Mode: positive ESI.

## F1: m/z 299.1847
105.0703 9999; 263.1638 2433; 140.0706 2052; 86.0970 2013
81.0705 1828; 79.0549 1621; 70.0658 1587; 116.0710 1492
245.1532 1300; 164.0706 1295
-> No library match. No confident formula. Mass differences fit 2 H2O to 263.1638, 3 H2O to 245.1532. Fragments with one fitting formula: 105.0703 C8H9+, 86.0970 C5H12N+, 81.0705 C6H9+, 79.0549 C6H7+. It comes off at 8.8 min.

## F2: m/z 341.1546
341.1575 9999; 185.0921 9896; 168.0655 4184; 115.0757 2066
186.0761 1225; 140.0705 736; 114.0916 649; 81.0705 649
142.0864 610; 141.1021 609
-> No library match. No confident formula. Fragments with one fitting formula: 168.0655 C8H10NO3+, 142.0864 C7H12NO2+, 141.1021 C7H13N2O+, 140.0705 C7H10NO2+, 115.0757 C6H11O2+, 114.0916 C6H12NO+, 81.0705 C6H9+. It comes off at 8.9 min.

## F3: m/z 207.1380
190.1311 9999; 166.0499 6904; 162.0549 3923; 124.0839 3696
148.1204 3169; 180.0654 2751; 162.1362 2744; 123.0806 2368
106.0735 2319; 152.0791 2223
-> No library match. No confident formula. Fragments with one fitting formula: 123.0806 C8H11O+. It comes off at 8.9 min.

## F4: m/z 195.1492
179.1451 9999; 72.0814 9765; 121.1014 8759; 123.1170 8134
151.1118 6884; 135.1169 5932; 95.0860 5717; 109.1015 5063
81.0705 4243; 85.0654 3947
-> Ion formula C11H19N2O+; adduct and structure open. A better scan would help confirm this. Confidence 0.97. It comes off at 8.9 min.

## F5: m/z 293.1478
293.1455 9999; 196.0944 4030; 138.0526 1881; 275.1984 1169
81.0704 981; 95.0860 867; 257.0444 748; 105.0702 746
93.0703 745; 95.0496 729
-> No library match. No confident formula. Fragments with one fitting formula: 105.0702 C8H9+, 95.0860 C7H11+, 95.0496 C6H7O+, 93.0703 C7H9+, 81.0704 C6H9+. It comes off at 8.9 min.

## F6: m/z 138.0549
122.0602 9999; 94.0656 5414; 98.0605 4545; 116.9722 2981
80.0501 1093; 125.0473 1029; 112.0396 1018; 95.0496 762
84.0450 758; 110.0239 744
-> Assigned ions: 94.0656 C6H8N+, 80.0501 C5H6N+. Ion formula C7H8NO2+; adduct and structure open. Confidence 0.99. It comes off at 8.9 min.

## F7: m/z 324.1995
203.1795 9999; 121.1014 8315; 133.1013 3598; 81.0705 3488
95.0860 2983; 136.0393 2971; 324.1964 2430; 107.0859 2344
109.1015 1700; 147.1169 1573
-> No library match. Tentative formulas, best first: C18H30NO2S+ (score 0.69, explains 85%). Top candidate: [M+H]+ of C18H29NO2S. Under C18H30NO2S+: fragment formulas: 203.1795 C15H23+, 136.0393 C7H6NO2+, 133.1013 C10H13+, 121.1014 C9H13+, 95.0860 C7H11+, 81.0705 C6H9+. It comes off at 9.0 min.

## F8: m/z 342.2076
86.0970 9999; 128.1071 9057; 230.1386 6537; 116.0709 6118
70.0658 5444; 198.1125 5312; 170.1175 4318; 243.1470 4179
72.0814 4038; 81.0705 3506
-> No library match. No confident formula. Fragments with one fitting formula: 170.1175 C9H16NO2+, 128.1071 C7H14NO+, 116.0709 C5H10NO2+, 86.0970 C5H12N+, 81.0705 C6H9+. It comes off at 9.0 min.

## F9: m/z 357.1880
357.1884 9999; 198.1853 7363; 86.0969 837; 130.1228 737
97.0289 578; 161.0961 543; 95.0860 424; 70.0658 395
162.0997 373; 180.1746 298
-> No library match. No confident formula. Fragments with one fitting formula: 130.1228 C7H16NO+, 97.0289 C5H5O2+, 95.0860 C7H11+, 86.0969 C5H12N+. It comes off at 9.0 min.

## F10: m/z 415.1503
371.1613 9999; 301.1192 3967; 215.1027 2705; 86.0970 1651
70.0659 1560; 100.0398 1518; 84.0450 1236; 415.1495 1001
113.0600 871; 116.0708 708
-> Tentative composition C21H23N2O7+. A better scan would help confirm this. Confidence 0.87. It comes off at 9.0 min.

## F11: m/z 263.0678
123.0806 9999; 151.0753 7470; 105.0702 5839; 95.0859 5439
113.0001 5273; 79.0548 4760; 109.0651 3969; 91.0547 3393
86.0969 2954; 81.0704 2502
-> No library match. No confident formula. Fragments with one fitting formula: 123.0806 C8H11O+, 109.0651 C7H9O+, 105.0702 C8H9+, 95.0859 C7H11+, 91.0547 C7H7+, 81.0704 C6H9+, 79.0548 C6H7+. It comes off at 9.1 min.

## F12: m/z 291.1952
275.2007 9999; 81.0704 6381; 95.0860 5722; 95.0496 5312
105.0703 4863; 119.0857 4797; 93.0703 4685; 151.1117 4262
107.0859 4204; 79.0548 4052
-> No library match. No confident formula. Fragments with one fitting formula: 151.1117 C10H15O+, 119.0857 C9H11+, 107.0859 C8H11+, 105.0703 C8H9+, 95.0860 C7H11+, 95.0496 C6H7O+, 93.0703 C7H9+, 81.0704 C6H9+. It comes off at 9.1 min.

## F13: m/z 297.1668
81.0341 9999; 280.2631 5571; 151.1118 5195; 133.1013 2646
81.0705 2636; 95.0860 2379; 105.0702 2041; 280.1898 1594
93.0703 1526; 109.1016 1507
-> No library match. No confident formula. Fragments with one fitting formula: 133.1013 C10H13+, 109.1016 C8H13+, 105.0702 C8H9+, 95.0860 C7H11+, 93.0703 C7H9+, 81.0705 C6H9+, 81.0341 C5H5O+. It comes off at 9.3 min.

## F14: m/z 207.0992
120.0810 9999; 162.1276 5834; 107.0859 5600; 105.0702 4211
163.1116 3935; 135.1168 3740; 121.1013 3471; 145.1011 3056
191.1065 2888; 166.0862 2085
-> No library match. No confident formula. Fragments with one fitting formula: 135.1168 C10H15+, 121.1013 C9H13+, 107.0859 C8H11+. It comes off at 9.3 min.

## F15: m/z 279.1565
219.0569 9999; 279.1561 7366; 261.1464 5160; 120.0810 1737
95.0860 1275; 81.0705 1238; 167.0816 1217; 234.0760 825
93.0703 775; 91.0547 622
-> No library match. No confident formula. Mass differences fit H2O to 261.1464. Fragments with one fitting formula: 120.0810 C8H10N+, 95.0860 C7H11+, 93.0703 C7H9+, 81.0705 C6H9+. It comes off at 9.4 min.

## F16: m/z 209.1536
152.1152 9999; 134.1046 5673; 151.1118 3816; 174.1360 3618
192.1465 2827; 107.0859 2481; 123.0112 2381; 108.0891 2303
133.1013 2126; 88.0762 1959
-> Likely formula C13H20O2 ([M+H]+, ion C13H21O2+). Much of the strong signal is not assigned to this ion. It comes off at 9.4 min.

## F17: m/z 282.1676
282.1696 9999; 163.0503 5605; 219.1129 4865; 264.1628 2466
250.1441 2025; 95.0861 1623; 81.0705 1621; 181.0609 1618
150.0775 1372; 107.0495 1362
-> Tentative composition C13H25NNaO4+. Another ion of the same compound would help confirm this. It comes off at 9.4 min.

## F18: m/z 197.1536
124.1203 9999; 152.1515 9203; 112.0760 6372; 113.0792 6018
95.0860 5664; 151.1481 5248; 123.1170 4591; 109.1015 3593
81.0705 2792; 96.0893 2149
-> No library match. No confident formula. Mass differences fit CH2O2 to 151.1481. Fragments with one fitting formula: 151.1481 C11H19+, 123.1170 C9H15+, 109.1015 C8H13+, 95.0860 C7H11+, 81.0705 C6H9+. It comes off at 9.6 min.

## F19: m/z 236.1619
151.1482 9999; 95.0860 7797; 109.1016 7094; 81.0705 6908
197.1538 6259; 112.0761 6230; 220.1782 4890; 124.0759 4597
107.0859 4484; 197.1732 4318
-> Likely formula C12H23NO2 ([M+Na]+, ion C12H23NNaO2+). Another ion of the same compound would help confirm this. Confidence 0.85. It comes off at 9.6 min.

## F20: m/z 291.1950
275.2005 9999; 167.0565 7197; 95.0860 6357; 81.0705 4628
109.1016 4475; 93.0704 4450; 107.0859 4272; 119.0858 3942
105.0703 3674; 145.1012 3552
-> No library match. No confident formula. Fragments with one fitting formula: 145.1012 C11H13+, 119.0858 C9H11+, 109.1016 C8H13+, 107.0859 C8H11+, 105.0703 C8H9+, 95.0860 C7H11+, 93.0704 C7H9+, 81.0705 C6H9+. It comes off at 9.6 min.

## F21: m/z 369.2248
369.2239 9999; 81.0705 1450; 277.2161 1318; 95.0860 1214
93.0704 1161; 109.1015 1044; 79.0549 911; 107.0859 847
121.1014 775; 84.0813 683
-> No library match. No confident formula. Fragments with one fitting formula: 121.1014 C9H13+, 109.1015 C8H13+, 107.0859 C8H11+, 95.0860 C7H11+, 93.0704 C7H9+, 84.0813 C5H10N+, 81.0705 C6H9+, 79.0549 C6H7+. It comes off at 9.6 min.

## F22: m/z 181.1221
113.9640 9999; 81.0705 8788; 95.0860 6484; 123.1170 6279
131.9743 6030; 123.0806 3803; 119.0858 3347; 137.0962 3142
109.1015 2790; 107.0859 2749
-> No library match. No confident formula. Fragments with one fitting formula: 137.0962 C9H13O+, 123.1170 C9H15+, 123.0806 C8H11O+, 119.0858 C9H11+, 109.1015 C8H13+, 107.0859 C8H11+, 95.0860 C7H11+, 81.0705 C6H9+. It comes off at 9.7 min.

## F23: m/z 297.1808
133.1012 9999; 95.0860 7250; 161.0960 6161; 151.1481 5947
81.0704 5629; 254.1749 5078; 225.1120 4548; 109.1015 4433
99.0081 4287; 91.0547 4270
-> Ion formula C15H25N2O4+; adduct and structure open. A better scan would help confirm this. Confidence 0.94. It comes off at 9.7 min.

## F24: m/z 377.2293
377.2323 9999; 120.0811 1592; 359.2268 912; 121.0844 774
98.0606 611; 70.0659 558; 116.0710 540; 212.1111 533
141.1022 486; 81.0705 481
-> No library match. No confident formula. Fragments with one fitting formula: 141.1022 C7H13N2O+, 120.0811 C8H10N+, 116.0710 C5H10NO2+, 98.0606 C5H8NO+. It comes off at 9.7 min.

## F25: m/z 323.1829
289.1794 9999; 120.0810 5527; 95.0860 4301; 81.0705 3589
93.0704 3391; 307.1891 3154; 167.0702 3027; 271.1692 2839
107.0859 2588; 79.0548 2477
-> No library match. No confident formula. Fragments with one fitting formula: 120.0810 C8H10N+, 107.0859 C8H11+, 95.0860 C7H11+, 93.0704 C7H9+, 79.0548 C6H7+. It comes off at 9.7 min.

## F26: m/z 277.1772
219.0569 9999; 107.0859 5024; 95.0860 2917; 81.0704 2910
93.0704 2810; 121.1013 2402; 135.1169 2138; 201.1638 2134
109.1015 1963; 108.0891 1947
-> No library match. No confident formula. Fragments with one fitting formula: 135.1169 C10H15+, 121.1013 C9H13+, 109.1015 C8H13+, 107.0859 C8H11+, 95.0860 C7H11+, 93.0704 C7H9+, 81.0704 C6H9+. It comes off at 9.7 min.

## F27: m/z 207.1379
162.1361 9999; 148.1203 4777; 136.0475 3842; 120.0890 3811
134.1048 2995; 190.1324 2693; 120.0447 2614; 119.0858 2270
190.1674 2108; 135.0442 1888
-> Likely formula C13H18O2 ([M+H]+, ion C13H19O2+). Much of the strong signal is not assigned to this ion. It comes off at 9.8 min.

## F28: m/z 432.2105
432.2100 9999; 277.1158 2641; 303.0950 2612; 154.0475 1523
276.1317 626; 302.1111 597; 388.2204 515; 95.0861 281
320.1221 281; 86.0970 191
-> Likely formula C20H31N3O6 ([M+Na]+, ion C20H31N3NaO6+). Confidence 0.81. It comes off at 9.8 min.

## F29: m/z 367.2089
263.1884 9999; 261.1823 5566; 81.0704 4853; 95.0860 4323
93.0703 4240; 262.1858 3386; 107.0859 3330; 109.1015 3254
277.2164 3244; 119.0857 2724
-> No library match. No confident formula. Fragments with one fitting formula: 119.0857 C9H11+, 109.1015 C8H13+, 107.0859 C8H11+, 95.0860 C7H11+, 93.0703 C7H9+, 81.0704 C6H9+. It comes off at 9.9 min.

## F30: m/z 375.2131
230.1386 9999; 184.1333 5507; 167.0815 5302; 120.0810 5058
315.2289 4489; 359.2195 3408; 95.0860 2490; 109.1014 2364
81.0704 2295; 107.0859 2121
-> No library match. Tentative formulas, best first: C17H31N2O7+ (score 0.13, explains 91%). Fragments with one fitting formula: 167.0815 C8H11N2O2+, 120.0810 C8H10N+, 109.1014 C8H13+, 107.0859 C8H11+, 95.0860 C7H11+, 81.0704 C6H9+. It comes off at 9.9 min.

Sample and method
Source: Streptomyces clavuligerus
MS platform: Q Exactive
Genotype: nocE overexpression
Extract: methanol
Project: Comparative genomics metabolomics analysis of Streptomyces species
